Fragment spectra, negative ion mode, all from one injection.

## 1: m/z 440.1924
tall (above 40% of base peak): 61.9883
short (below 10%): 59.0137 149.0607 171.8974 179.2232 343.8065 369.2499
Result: Tentative composition C21H30NO9-. Energy setting: 27.5.
Fragment ions: 59.0137 C2H3O2-

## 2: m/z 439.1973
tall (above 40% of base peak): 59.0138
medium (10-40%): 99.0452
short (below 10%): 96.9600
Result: Tentative composition C22H31O9-. Class: Prenol lipids. Energy setting: 27.5.
Fragment ions: 99.0452 C5H7O2-; 59.0138 C2H3O2-

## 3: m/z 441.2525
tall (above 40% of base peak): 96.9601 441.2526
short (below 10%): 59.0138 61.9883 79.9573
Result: Tentative composition C20H41O8S-. Energy setting: 27.5.
Structure candidates for C20H42O8S [M-H]-, most likely first: 1,1-bis(2-ethoxyethoxy)dodecyl hydrogen sulfate, CCCCCCCCCCCC(OCCOCC)(OCCOCC)OS(=O)(=O)O 8%; 1,1,2,2-tetraethoxydodecyl hydrogen sulfate, CCCCCCCCCCC(OCC)(OCC)C(OCC)(OCC)OS(=O)(=O)O 6%; CCCCCCCCCCCCOCCOCCOCCOCCOS(=O)(=O)O 4%; other 82%
Fragment ions: 441.2526 C20H41O8S- precursor; 96.9601 HO4S-; 59.0138 C2H3O2-

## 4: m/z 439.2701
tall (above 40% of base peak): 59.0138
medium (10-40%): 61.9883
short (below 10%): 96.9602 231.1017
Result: Tentative composition C24H39O7-. Energy setting: 27.5.
Fragment ions: 59.0138 C2H3O2-

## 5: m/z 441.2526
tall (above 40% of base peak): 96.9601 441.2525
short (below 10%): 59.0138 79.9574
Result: Tentative composition C20H41O8S-. Energy setting: 27.5.
Structure candidates for C20H42O8S [M-H]-, most likely first: 1,1-bis(2-ethoxyethoxy)dodecyl hydrogen sulfate, CCCCCCCCCCCC(OCCOCC)(OCCOCC)OS(=O)(=O)O 8%; 1,1,2,2-tetraethoxydodecyl hydrogen sulfate, CCCCCCCCCCC(OCC)(OCC)C(OCC)(OCC)OS(=O)(=O)O 6%; CCCCCCCCCCCCOCCOCCOCCOCCOS(=O)(=O)O 4%; other 82%
Fragment ions: 441.2525 C20H41O8S- precursor; 96.9601 HO4S-; 59.0138 C2H3O2-

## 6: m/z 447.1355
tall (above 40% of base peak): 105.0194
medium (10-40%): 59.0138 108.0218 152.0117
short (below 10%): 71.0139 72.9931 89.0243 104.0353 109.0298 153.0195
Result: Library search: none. Ranked ion formulas (unconfirmed): C28H19N2O4-, score 0.68. If right, neutral C28H20N2O4, [M-H]-. If C28H19N2O4-: fragment formulas: 153.0195 C7H5O4-, 109.0298 C6H5O2-, 105.0194 C3H5O4-, 104.0353 C3H6NO3-, 72.9931 C2HO3-, 59.0138 C2H3O2-. Energy setting: 27.5.

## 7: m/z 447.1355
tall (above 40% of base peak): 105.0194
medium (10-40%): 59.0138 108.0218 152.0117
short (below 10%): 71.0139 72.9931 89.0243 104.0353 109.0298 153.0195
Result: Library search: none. Ranked ion formulas (unconfirmed): C28H19N2O4-, score 0.68. If right, neutral C28H20N2O4, [M-H]-. If C28H19N2O4-: main product ions: 153.0195 C7H5O4-, 109.0298 C6H5O2-, 105.0194 C3H5O4-, 104.0353 C3H6NO3-, 72.9931 C2HO3-, 59.0138 C2H3O2-. Energy setting: 27.5.

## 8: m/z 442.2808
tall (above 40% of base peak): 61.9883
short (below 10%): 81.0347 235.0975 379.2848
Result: Tentative composition C23H40NO7-. Energy setting: 27.5.

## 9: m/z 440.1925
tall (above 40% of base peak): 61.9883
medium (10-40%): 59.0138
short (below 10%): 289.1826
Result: Tentative composition C21H30NO9-. Energy setting: 27.5.
Fragment ions: 59.0138 C2H3O2-

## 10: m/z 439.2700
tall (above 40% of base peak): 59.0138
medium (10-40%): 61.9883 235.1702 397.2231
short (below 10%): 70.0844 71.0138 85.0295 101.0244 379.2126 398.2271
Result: Tentative composition C24H39O7-. Energy setting: 27.5.
Fragment ions: 379.2126 C21H31O6-; 235.1702 C15H23O2-; 71.0138 C3H3O2-; 59.0138 C2H3O2-

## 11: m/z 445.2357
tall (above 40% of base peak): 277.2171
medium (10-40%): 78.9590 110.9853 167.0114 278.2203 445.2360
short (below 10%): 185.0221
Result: Likely formula C22H39O7P ([M-H]-, ion C22H38O7P-). Energy setting: 27.5.

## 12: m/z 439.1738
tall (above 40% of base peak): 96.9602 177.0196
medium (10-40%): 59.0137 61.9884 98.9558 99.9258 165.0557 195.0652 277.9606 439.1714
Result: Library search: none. Formula: undetermined. Low-mass fragments fit 59.0137 C2H3O2-. Energy setting: 27.5.

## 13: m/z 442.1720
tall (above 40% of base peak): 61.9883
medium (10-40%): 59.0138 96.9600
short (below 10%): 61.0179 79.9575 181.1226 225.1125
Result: Tentative composition C20H28NO10-. Energy setting: 27.5.
Fragment ions: 59.0138 C2H3O2-

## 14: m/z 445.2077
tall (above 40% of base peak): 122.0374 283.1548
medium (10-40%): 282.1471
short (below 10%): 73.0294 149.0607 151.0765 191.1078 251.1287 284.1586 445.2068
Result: Likely formula C21H34O10 ([M-H]-, ion C21H33O10-). Energy setting: 27.5.

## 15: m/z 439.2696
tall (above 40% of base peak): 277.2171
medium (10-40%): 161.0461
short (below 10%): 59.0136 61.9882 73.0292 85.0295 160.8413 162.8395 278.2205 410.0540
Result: Likely formula C24H40O7 ([M-H]-, ion C24H39O7-). Energy setting: 27.5.

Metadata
Organism listed for the study: Helianthus annuus
MS platform: Q Exactive
Title: Reference metabolome of Helianthus annuus, several tissues, redundant spectra removed
